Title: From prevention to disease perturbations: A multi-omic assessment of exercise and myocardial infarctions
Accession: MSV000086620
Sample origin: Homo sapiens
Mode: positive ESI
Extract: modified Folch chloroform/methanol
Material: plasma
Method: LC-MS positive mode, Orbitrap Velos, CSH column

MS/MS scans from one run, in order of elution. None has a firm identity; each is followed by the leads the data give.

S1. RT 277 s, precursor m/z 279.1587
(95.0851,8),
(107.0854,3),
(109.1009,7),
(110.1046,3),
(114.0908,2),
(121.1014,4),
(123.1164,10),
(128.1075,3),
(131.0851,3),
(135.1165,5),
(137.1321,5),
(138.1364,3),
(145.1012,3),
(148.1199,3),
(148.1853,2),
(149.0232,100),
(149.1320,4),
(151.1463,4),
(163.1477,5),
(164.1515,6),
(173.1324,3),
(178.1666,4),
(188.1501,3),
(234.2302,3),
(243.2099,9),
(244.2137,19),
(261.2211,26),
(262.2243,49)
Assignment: C16H23O4+; most likely C16H22O4 as [M+H]+. No structure assigned. Class: Benzene and substituted derivatives. A better scan would help confirm this.
Ranked candidates for C16H22O4 [M+H]+: 0.27 Dibutyl phthalate, CCCCOC(=O)c1ccccc1C(=O)OCCCC | 0.05 Diisobutyl phthalate, CC(C)COC(=O)c1ccccc1C(=O)OCC(C)C | 0.04 Octyl hydrogen phthalate, CCCCCCCCOC(=O)c1ccccc1C(=O)O | 0.64 other

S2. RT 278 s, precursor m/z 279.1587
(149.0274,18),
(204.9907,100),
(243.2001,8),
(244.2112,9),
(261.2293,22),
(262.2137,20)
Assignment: Composition C16H23O4+; not identified further. A better scan would help confirm this. Some main peaks are unassigned, so the spectrum may be mixed.

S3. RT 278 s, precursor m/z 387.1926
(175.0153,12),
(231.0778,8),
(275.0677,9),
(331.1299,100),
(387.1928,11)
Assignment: Losses from the precursor: C4H8 to 331.1299. Candidate ion formulas, none certain: C19H32O6P+ (100% of fragment height). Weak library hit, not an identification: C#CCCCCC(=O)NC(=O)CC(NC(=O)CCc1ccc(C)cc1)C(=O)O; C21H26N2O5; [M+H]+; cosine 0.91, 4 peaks.

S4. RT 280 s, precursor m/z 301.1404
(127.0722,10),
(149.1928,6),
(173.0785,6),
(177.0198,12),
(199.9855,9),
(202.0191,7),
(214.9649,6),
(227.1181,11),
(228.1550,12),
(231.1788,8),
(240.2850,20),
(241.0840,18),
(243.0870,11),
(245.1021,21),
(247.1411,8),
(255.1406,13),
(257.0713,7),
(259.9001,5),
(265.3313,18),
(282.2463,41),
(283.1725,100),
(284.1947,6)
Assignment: Composition C16H22NaO4+; not identified further. This ion alone may not settle the call.

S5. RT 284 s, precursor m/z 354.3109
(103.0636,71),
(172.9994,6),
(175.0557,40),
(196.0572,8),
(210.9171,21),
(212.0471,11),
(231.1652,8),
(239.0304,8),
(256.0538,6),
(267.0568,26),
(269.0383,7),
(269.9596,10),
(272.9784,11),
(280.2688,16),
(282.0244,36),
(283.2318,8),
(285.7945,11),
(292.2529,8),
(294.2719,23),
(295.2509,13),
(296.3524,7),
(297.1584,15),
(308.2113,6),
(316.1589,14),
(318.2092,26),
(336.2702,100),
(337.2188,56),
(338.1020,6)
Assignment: Likely siloxane background ion. A better scan would help confirm this.

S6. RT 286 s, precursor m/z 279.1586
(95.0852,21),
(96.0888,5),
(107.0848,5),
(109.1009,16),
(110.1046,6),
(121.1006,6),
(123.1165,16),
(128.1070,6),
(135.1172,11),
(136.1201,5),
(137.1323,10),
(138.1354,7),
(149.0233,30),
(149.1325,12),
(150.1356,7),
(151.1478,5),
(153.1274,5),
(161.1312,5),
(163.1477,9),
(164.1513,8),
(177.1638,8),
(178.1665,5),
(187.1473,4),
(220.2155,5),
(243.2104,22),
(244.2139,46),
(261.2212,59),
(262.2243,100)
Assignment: C16H23O4+; most likely C16H22O4 as [M+H]+. No structure assigned.

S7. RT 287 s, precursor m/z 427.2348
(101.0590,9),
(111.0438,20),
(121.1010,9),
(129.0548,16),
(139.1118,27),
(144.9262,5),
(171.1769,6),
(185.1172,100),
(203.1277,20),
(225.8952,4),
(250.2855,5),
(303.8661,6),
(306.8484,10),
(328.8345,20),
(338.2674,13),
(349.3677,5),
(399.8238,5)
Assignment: By mass alone: 139.1118 C9H15O+, 129.0548 C6H9O3+, 121.1010 C9H13+. Candidate ion formulas, none certain: C19H39O8S+ (56% of fragment height); C19H41O6P2+ (56% of fragment height).

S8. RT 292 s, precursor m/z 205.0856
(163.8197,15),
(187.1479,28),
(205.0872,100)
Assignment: Composition C12H13O3+; not identified further. A better scan would help confirm this.

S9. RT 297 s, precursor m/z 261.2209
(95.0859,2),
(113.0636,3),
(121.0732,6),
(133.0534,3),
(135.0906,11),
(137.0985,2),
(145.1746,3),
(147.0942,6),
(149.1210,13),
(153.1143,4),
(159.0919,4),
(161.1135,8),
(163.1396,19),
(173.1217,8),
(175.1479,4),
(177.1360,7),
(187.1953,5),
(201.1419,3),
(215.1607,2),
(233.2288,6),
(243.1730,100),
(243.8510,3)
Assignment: Ion formula probably C18H29O+. A better scan would help confirm this. Some main peaks are unassigned, so the spectrum may be mixed.

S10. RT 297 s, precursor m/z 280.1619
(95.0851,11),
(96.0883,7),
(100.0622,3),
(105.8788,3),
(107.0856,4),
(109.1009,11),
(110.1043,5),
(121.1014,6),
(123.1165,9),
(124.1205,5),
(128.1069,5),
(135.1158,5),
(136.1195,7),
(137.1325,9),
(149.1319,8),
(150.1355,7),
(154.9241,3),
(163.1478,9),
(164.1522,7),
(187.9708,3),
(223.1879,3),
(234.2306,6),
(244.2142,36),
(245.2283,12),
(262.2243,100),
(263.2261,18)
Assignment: By mass alone: 123.1165 C9H15+, 109.1009 C8H13+, 95.0851 C7H11+.

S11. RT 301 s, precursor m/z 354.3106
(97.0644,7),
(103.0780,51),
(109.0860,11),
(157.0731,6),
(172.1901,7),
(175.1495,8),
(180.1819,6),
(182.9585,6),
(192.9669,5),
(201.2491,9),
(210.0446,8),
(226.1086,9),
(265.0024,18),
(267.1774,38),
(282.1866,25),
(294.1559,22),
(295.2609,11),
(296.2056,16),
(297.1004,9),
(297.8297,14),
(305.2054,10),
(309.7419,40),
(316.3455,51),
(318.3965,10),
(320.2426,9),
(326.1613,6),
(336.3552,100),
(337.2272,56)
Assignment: Ion formula probably C20H40N3O2+. A better scan would help confirm this. Some main peaks are unassigned, so the spectrum may be mixed.

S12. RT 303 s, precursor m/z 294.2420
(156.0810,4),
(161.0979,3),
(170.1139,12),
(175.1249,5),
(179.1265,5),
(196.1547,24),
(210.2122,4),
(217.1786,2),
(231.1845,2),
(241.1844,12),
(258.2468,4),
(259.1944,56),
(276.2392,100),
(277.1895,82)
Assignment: Composition C18H32NO2+; not identified further. A better scan would help confirm this. Some main peaks are unassigned, so the spectrum may be mixed.

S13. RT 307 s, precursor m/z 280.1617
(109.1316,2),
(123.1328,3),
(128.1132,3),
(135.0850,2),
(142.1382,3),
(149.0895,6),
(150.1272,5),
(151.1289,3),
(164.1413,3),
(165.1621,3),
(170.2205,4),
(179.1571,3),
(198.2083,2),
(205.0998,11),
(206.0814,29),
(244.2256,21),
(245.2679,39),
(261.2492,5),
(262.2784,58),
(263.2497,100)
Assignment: Ion formula probably C16H23O4+. The selected precursor is its M+1 isotope peak.

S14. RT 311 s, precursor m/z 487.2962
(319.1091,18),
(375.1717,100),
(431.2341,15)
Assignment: Losses from the precursor: C4H8 to 431.2341. Tentatively CC(C)(C)c1cc2c(c(C(C)(C)C)c1)OP(=O)(O)Oc1c(cc(C(C)(C)C)cc1C(C)(C)C)C2 (C29H43O4P, [M+H]+). Class: Organic phosphoric acids and derivatives.
Ranked candidates for C29H43O4P [M+H]+: 0.54 CC(C)(C)c1cc2c(c(C(C)(C)C)c1)OP(=O)(O)Oc1c(cc(C(C)(C)C)cc1C(C)(C)C)C2 | 0.04 CC(C)(C)c1ccc2c(C(C)(C)C)c1Cc1c(C(C)(C)C)ccc(c1C(C)(C)C)OP(=O)(O)O2 | 0.04 COP1(=O)Oc2c(cc(C(C)(C)C)cc2C(C)(C)C)-c2cc(C(C)(C)C)cc(C(C)(C)C)c2O1 | 0.04 CC(C)(C)c1cc2c(c(C(C)(C)C)c1)Cc1c(cc(C(C)(C)C)cc1C(C)(C)C)OP(=O)(O)O2 | 0.34 other

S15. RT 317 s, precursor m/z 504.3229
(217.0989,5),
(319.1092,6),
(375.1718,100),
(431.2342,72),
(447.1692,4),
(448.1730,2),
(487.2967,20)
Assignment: Losses from the precursor: NH3 to 487.2967. Peaks explained: 487.2967 C29H44O4P+, 431.2342 C25H36O4P+, 375.1718 C21H28O4P+, 319.1092 C17H20O4P+, 217.0989 C10H18O3P+. Ion formula probably C29H47NO4P+.
Ranked candidates for C29H43O4P [M+NH4]+: 0.47 CC(C)(C)c1cc2c(c(C(C)(C)C)c1)OP(=O)(O)Oc1c(cc(C(C)(C)C)cc1C(C)(C)C)C2 | 0.53 other

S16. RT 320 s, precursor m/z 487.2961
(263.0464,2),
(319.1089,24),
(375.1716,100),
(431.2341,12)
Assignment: Losses from the precursor: C4H8 to 431.2341. Tentatively CC(C)(C)c1cc2c(c(C(C)(C)C)c1)OP(=O)(O)Oc1c(cc(C(C)(C)C)cc1C(C)(C)C)C2 (C29H43O4P, [M+H]+). Class: Organic phosphoric acids and derivatives.
Ranked candidates for C29H43O4P [M+H]+: 0.54 CC(C)(C)c1cc2c(c(C(C)(C)C)c1)OP(=O)(O)Oc1c(cc(C(C)(C)C)cc1C(C)(C)C)C2 | 0.04 CC(C)(C)c1ccc2c(C(C)(C)C)c1Cc1c(C(C)(C)C)ccc(c1C(C)(C)C)OP(=O)(O)O2 | 0.04 COP1(=O)Oc2c(cc(C(C)(C)C)cc2C(C)(C)C)-c2cc(C(C)(C)C)cc(C(C)(C)C)c2O1 | 0.04 CC(C)(C)c1cc2c(c(C(C)(C)C)c1)Cc1c(cc(C(C)(C)C)cc1C(C)(C)C)OP(=O)(O)O2 | 0.34 other

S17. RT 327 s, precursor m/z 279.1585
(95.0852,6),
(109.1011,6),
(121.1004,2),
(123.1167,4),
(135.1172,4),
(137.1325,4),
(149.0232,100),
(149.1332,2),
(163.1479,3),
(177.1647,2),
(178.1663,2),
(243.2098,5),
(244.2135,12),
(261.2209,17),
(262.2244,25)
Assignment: C16H23O4+; most likely C16H22O4 as [M+H]+. No structure assigned. Class: Benzene and substituted derivatives.
Ranked candidates for C16H22O4 [M+H]+: 0.30 Dibutyl phthalate, CCCCOC(=O)c1ccccc1C(=O)OCCCC | 0.07 Diisobutyl phthalate, CC(C)COC(=O)c1ccccc1C(=O)OCC(C)C | 0.05 MEHP, CCCCC(CC)COC(=O)c1ccccc1C(=O)O | 0.58 other

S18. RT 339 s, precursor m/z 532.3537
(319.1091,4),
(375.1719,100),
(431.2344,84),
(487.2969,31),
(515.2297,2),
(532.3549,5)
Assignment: Losses from the precursor: C2H7N to 487.2969. Candidate ion formulas, none certain: C31H51NO4P+ (95% of fragment height).

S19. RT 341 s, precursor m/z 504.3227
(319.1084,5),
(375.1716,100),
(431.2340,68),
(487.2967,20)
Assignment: Losses from the precursor: NH3 to 487.2967. Fragments: 487.2967 C29H44O4P+, 431.2340 C25H36O4P+, 375.1716 C21H28O4P+, 319.1084 C17H20O4P+. Ion formula probably C29H47NO4P+.
Ranked candidates for C29H43O4P [M+NH4]+: 0.47 CC(C)(C)c1cc2c(c(C(C)(C)C)c1)OP(=O)(O)Oc1c(cc(C(C)(C)C)cc1C(C)(C)C)C2 | 0.53 other
